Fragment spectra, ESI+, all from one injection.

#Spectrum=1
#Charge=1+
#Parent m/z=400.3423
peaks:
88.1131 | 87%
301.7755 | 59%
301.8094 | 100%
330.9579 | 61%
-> The ion is C23H46NO4+. Much of the strong signal is not assigned to this ion. Retention time: 1.1 min. Energy setting: 40.

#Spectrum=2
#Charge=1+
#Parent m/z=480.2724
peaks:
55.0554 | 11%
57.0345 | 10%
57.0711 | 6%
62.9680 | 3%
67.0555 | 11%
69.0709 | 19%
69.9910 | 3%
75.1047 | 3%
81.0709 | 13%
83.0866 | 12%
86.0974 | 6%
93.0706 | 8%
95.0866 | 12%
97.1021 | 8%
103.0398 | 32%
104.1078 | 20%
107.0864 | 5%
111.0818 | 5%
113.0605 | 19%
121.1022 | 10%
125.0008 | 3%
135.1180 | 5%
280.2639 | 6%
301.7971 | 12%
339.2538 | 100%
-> The ion is C22H43NO8P+. Class: Glycerophospholipids. Confidence 0.97. Retention time: 1.2 min. Energy setting: 40.
Peaks: 55.0554 C4H7+; 57.0345 C3H5O+; 57.0711 C4H9+; 67.0555 C5H7+; 69.0709 C5H9+; 81.0709 C6H9+; 83.0866 C6H11+; 86.0974 C5H12N+; 93.0706 C7H9+; 95.0866 C7H11+; 97.1021 C7H13+; 103.0398 C4H7O3+; 104.1078 C5H14NO+; 107.0864 C8H11+; 111.0818 C7H11O+; 113.0605 C6H9O2+; 121.1022 C9H13+; 135.1180 C10H15+

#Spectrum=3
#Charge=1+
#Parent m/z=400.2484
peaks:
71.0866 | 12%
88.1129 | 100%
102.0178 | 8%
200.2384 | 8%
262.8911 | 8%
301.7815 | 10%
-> Ranked ion formulas (unconfirmed): C24H34NO4+, score 0.58. Assuming C24H34NO4+: peaks explained: 88.1129 C5H14N+, 71.0866 C5H11+. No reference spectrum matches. Retention time: 1.2 min. Energy setting: 40.

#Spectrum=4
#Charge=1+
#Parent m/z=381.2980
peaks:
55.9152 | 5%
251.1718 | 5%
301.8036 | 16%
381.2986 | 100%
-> The ion is C21H42NaO4+. This ion alone may not settle the call. Retention time: 1.2 min. Energy setting: 40.

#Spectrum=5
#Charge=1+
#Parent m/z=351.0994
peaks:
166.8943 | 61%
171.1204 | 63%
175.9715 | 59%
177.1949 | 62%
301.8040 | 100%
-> Ion formula probably C19H20KO4+. This ion alone may not settle the call. Much of the strong signal is not assigned to this ion. Retention time: 1.2 min. Energy setting: 40.

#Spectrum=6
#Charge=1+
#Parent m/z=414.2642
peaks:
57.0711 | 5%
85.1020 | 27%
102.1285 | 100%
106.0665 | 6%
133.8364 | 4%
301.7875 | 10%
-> Ranked ion formulas (unconfirmed): C25H36NO4+, score 0.66. Assuming C25H36NO4+: peaks explained: 106.0665 C7H8N+, 102.1285 C6H16N+, 85.1020 C6H13+, 57.0711 C4H9+. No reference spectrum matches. Retention time: 1.2 min. Energy setting: 40.

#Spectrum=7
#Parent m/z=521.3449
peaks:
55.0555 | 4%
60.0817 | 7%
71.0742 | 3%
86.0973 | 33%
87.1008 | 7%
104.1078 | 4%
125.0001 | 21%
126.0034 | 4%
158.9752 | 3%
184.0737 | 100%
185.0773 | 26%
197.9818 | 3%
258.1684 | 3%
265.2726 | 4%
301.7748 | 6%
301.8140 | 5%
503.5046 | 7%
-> Likely the lipid LPC 18:2 (C26H51NO7P, [M]+). What was isolated is the M+1 isotope of that ion. Confidence 0.78. Retention time: 1.1 min. Energy setting: 40.

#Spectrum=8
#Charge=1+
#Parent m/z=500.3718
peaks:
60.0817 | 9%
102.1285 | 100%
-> Small ions: 102.1285 C6H16N+, 60.0817 C3H10N+. No formula scored well. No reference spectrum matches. Retention time: 1.2 min. Energy setting: 40.

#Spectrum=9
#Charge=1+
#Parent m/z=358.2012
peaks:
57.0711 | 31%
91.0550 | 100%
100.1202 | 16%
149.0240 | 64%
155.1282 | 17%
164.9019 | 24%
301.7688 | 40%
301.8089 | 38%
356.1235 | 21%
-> C21H28NO4+; most likely C21H24O4 as [M+NH4]+. No structure assigned. This scan alone may not settle the call. Confidence 0.92. Retention time: 1.1 min. Energy setting: 40.
Chance of each structure for C21H24O4 [M+NH4]+: 1-O-butyl 2-O-(1-phenylpropyl) benzene-1,2-dicarboxylate, CCCCOC(=O)c1ccccc1C(=O)OC(CC)c1ccccc1 (0.10); 1-O-butyl 2-O-(3-phenylpropyl) benzene-1,2-dicarboxylate, CCCCOC(=O)c1ccccc1C(=O)OCCCc1ccccc1 (0.05); 1-O-butyl 3-O-(3-phenylpropyl) benzene-1,3-dicarboxylate, CCCCOC(=O)c1cccc(C(=O)OCCCc2ccccc2)c1 (0.03); something else (0.82)
Peaks: 57.0711 C4H9+; 91.0550 C7H7+; 149.0240 C8H5O3+

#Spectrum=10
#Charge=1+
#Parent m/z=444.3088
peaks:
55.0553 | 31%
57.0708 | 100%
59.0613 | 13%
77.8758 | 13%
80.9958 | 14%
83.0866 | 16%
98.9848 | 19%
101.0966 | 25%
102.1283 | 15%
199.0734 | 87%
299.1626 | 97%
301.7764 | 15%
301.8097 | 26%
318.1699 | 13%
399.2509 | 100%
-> C20H47NO7P+; most likely C20H43O7P as [M+NH4]+. No structure assigned. Confidence 0.86. Retention time: 1.2 min. Energy setting: 40.
Peaks: 55.0553 C4H7+; 57.0708 C4H9+; 83.0866 C6H11+; 98.9848 H4O4P+; 101.0966 C6H13O+; 199.0734 C6H16O5P+; 318.1699 C11H29NO7P+ (loss of C9H18)

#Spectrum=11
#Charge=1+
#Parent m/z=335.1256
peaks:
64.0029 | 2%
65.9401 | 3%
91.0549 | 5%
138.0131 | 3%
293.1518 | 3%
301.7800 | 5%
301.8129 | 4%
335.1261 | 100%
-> The ion is C19H20NaO4+. This ion alone may not settle the call. Retention time: 1.1 min. Energy setting: 40.

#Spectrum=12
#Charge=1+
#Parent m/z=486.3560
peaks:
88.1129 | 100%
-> Small ions: 88.1129 C5H14N+. Ranked ion formulas (unconfirmed): C23H53NO7P+, score 0.09. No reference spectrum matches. Retention time: 1.2 min. Energy setting: 40.

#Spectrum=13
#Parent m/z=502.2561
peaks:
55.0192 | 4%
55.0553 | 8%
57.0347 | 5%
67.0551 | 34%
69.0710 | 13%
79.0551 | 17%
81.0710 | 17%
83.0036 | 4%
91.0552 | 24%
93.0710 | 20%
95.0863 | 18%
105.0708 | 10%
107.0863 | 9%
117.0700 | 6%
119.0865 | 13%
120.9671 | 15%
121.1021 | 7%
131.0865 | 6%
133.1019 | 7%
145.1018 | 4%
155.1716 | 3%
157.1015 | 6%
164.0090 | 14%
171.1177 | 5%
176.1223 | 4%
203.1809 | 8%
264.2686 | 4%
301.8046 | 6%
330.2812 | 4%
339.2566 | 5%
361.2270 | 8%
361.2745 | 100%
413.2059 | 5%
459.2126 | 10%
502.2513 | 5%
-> A weak lead: PE 17:1, C22H42NO8P, [M+Na]+. This ion alone may not settle the call. Confidence 0.63. The spectrum may be mixed. Retention time: 1.2 min. Energy setting: 40.
Peaks: 55.0553 C4H7+; 57.0347 C3H5O+; 67.0551 C5H7+; 69.0710 C5H9+; 79.0551 C6H7+; 81.0710 C6H9+; 91.0552 C7H7+; 93.0710 C7H9+; 95.0863 C7H11+; 105.0708 C8H9+; 107.0863 C8H11+; 117.0700 C9H9+; 119.0865 C9H11+; 121.1021 C9H13+; 131.0865 C10H11+; 133.1019 C10H13+; 145.1018 C11H13+; 157.1015 C12H13+; 164.0090 C2H8NNaO4P+; 171.1177 C13H15+; 203.1809 C15H23+; 361.2745 C21H38NaO3+ (loss of CH4NO5P); 502.2513 precursor

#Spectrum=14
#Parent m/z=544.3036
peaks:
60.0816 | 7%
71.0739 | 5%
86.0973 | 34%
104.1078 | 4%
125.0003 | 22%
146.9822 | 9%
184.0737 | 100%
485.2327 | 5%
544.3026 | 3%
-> Ion formula probably C25H48NNaO8P+. This ion alone may not settle the call. Confidence 0.80. The spectrum may be mixed. Retention time: 1.2 min. Energy setting: 40.
Peaks: 60.0816 C3H10N+; 86.0973 C5H12N+; 104.1078 C5H14NO+; 146.9822 C2H5NaO4P+; 544.3026 precursor

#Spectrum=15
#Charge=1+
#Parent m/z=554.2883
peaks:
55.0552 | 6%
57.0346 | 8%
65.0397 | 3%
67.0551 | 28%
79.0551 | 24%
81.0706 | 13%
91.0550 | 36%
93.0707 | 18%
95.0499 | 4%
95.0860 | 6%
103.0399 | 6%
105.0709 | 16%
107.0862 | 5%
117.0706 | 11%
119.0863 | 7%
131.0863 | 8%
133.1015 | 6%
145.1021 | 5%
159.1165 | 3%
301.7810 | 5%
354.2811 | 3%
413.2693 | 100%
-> Ranked ion formulas (unconfirmed): C28H45NO8P+, score 0.59. Top candidate: [M+H]+ of C28H44NO8P. Assuming C28H45NO8P+: fragment formulas: 145.1021 C11H13+, 133.1015 C10H13+, 131.0863 C10H11+, 119.0863 C9H11+, 117.0706 C9H9+, 107.0862 C8H11+, 105.0709 C8H9+, 103.0399 C4H7O3+, 95.0860 C7H11+, 95.0499 C6H7O+, 93.0707 C7H9+, 91.0550 C7H7+, 81.0706 C6H9+, 79.0551 C6H7+, 67.0551 C5H7+, 57.0346 C3H5O+, 55.0552 C4H7+. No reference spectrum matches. Retention time: 1.2 min. Energy setting: 40.

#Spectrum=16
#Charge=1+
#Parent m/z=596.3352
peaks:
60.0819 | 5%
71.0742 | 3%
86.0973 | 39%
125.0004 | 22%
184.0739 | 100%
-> Ranked ion formulas (unconfirmed): C31H51NO8P+, score 0.73. Top candidate: [M+H]+ of C31H50NO8P. Assuming C31H51NO8P+: fragments: 184.0739 C5H15NO4P+, 125.0004 C2H6O4P+, 86.0973 C5H12N+, 60.0819 C3H10N+. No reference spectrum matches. Retention time: 1.2 min. Energy setting: 40.

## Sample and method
Source: Homo sapiens; Rickettsia parkeri
Mass spectrometer: Thermo Q Exactive HF hybrid Orbitrap
Time: 4 days
Material: A549 cells
Strain: A549
Treatment: Rickettsia parkeri infection
Dataset: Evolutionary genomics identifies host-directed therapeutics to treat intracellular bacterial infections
